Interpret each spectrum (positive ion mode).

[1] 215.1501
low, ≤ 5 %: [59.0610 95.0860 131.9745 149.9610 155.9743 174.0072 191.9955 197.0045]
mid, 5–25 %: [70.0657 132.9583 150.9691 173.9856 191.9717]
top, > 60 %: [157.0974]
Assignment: Fragments with one fitting formula: 157.0974 C7H13N2O2+, 70.0657 C4H8N+. Formula candidates: C9H19N4O2+, score 0.09. RT = 3.9 min

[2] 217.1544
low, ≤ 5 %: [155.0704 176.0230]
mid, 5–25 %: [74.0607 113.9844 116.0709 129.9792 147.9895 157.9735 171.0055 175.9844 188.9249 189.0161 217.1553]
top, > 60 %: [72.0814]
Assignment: Ion C10H21N2O3+, likely [M+H]+ of C10H20N2O3; structure open. RT = 3.9 min.
Ranked candidates for C10H20N2O3 [M+H]+: 2-(2-aminopentanoylamino)-3-methylbutanoic acid, CCCC(N)C(=O)NC(C(=O)O)C(C)C: 0.06 | Valylvaline, CC(C)C(N)C(=O)NC(C(=O)O)C(C)C: 0.06 | none of these: 0.88

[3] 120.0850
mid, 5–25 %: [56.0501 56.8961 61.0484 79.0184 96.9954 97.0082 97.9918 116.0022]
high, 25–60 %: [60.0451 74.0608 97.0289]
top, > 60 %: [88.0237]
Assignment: No confident match or formula. RT = 3.9 min

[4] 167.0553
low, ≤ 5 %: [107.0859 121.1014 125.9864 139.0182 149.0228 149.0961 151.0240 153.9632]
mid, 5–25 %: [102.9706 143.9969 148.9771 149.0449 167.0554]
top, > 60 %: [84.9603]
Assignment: Precursor loses H2O to 149.0449. Fragments with one fitting formula: 149.0449 C5H9O5+. RT = 3.9 min

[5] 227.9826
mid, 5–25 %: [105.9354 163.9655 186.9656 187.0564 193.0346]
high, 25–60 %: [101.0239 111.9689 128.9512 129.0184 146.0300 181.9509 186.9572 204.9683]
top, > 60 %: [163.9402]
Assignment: Reads as inorganic or metal-containing ion. This scan alone may not settle the call. RT = 3.9 min

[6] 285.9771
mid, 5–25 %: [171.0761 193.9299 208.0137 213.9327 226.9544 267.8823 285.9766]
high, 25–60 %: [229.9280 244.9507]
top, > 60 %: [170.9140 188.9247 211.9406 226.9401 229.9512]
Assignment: Reads as inorganic or metal-containing ion. RT = 3.9 min

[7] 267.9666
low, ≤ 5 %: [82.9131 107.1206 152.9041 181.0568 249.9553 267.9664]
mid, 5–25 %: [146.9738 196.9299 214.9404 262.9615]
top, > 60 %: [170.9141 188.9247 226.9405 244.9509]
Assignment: Reads as inorganic or metal-containing ion. RT = 4.0 min

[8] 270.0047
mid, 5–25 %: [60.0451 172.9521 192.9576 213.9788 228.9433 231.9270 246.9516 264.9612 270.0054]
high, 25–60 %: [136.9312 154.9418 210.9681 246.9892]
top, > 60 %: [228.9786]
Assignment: Reads as inorganic or metal-containing ion. RT = 4.0 min

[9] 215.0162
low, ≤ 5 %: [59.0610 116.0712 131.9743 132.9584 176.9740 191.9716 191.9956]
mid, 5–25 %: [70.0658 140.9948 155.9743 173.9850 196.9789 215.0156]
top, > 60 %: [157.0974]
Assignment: Composition C6H8NaO7+; not identified further. This ion alone may not settle the call. Some main peaks are unassigned, so the spectrum may be mixed. RT = 4.0 min

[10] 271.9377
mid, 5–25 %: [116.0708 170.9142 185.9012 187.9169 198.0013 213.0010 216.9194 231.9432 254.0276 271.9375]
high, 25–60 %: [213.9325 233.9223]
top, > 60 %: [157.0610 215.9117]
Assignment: Reads as inorganic or metal-containing ion. RT = 4.0 min

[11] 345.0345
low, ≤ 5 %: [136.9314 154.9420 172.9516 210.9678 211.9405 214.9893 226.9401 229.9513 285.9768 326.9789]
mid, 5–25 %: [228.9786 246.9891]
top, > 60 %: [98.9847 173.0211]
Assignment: [2M+H]+ of C3H9O6P; a weak lead is Glycerol 3-phosphate, O=P(O)(O)OCC(O)CO or something close to it. This ion alone may not settle the call. RT = 4.0 min

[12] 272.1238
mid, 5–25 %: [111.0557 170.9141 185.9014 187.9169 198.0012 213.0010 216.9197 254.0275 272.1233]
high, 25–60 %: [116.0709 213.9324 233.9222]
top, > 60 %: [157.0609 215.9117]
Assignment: Ion C11H18N3O5+, likely [M+H]+ of C11H17N3O5; structure open. Some main peaks are unassigned, so the spectrum may be mixed. RT = 4.0 min

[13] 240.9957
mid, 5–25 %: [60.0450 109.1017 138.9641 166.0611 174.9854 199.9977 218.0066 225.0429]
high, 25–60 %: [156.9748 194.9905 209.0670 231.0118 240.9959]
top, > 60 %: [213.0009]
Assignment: Precursor loses CO to 213.0009, CH2O2 to 194.9905. RT = 4.0 min

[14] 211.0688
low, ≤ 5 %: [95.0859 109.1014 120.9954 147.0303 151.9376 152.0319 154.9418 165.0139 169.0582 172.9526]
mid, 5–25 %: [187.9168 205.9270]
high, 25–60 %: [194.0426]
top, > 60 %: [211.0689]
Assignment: Precursor loses NH3 to 194.0426, C2H2O to 169.0582. Best ion formula, uncertain: C7H12N2NaO4+. This scan alone may not settle the call. RT = 4.0 min

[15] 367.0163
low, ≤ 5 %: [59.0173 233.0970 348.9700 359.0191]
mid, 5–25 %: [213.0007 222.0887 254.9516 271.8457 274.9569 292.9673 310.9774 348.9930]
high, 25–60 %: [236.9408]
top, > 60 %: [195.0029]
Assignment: Best ion formula, uncertain: C6H18NaO12P2+. RT = 4.0 min

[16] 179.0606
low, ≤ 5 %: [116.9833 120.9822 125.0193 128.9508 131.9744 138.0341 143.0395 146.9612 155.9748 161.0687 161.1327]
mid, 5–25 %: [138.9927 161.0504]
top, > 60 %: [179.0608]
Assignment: Precursor loses H2O to 161.0504, 2 H2O to 143.0395. RT = 4.0 min

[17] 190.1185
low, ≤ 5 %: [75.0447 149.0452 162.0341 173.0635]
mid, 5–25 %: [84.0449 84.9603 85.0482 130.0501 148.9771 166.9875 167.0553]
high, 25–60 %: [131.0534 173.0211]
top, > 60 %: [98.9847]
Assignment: Fragments with one fitting formula: 130.0501 C5H8NO3+, 84.0449 C4H6NO+. RT = 4.0 min

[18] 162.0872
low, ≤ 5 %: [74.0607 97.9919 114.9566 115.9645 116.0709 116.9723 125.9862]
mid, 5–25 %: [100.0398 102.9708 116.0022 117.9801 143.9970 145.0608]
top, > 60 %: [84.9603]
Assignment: Best ion formula, uncertain: C5H12N3O3+. Some main peaks are unassigned, so the spectrum may be mixed. RT = 4.0 min

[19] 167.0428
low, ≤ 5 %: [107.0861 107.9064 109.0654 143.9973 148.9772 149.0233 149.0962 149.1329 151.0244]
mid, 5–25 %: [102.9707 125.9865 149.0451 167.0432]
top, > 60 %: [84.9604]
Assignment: Composition C5H8N2NaO3+; not identified further. This ion alone may not settle the call. Some main peaks are unassigned, so the spectrum may be mixed. RT = 4.0 min

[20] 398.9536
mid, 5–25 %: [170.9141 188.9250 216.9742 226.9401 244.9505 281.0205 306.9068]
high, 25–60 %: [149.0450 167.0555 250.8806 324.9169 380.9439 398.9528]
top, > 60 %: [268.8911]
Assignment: Precursor loses H2O to 380.9439. Fragments with one fitting formula: 149.0450 C5H9O5+. RT = 4.0 min

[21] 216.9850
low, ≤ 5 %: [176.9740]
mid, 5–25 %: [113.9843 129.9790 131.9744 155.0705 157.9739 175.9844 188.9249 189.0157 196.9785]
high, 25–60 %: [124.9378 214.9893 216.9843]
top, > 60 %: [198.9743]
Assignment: Precursor loses H2O to 198.9743. RT = 4.0 min

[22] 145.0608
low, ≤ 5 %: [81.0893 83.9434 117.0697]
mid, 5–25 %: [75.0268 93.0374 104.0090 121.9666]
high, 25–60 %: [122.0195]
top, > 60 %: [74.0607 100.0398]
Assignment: Precursor loses CH3NO to 100.0398. Ion C5H9N2O3+, likely [M+H]+ of C5H8N2O3; structure open. RT = 4.0 min

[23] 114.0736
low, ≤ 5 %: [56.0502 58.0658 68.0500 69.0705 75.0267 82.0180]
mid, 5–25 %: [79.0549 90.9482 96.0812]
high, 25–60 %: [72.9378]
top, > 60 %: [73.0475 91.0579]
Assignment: Not annotated. RT = 4.0 min

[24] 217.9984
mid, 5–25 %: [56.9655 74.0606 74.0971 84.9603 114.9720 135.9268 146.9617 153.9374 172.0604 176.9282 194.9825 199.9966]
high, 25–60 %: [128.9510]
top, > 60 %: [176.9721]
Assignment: Reads as inorganic or metal-containing ion. RT = 4.1 min

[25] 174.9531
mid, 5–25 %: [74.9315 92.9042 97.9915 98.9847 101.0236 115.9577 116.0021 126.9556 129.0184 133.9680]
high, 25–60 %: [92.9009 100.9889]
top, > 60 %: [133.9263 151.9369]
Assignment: Reads as inorganic or metal-containing ion. RT = 4.1 min

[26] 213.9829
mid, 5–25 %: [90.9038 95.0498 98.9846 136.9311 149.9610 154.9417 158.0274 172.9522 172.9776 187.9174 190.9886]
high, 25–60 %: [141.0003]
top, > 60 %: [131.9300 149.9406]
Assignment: Reads as inorganic or metal-containing ion. RT = 4.1 min

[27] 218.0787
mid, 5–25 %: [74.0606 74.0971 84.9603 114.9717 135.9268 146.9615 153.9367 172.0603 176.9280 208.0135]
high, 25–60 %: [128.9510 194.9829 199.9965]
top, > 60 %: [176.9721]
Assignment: Best ion formula, uncertain: C10H13NNaO3+. This ion alone may not settle the call. Some main peaks are unassigned, so the spectrum may be mixed. RT = 4.1 min

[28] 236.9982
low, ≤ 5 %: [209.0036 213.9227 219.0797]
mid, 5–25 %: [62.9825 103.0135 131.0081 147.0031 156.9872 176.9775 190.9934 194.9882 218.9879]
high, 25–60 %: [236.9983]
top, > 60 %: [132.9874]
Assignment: Reads as inorganic or metal-containing ion. This scan alone may not settle the call. RT = 4.1 min

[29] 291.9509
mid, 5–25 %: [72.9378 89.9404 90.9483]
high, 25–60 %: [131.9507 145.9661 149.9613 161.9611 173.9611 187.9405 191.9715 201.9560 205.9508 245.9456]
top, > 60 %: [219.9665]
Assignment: Reads as inorganic or metal-containing ion. RT = 4.1 min

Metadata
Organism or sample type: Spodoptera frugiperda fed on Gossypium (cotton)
Mass spectrometer: Q Exactive
Preparation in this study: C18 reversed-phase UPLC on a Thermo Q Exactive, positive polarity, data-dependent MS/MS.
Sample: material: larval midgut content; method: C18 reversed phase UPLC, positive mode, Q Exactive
Project: Massive Cotton pos gutcontent faeces
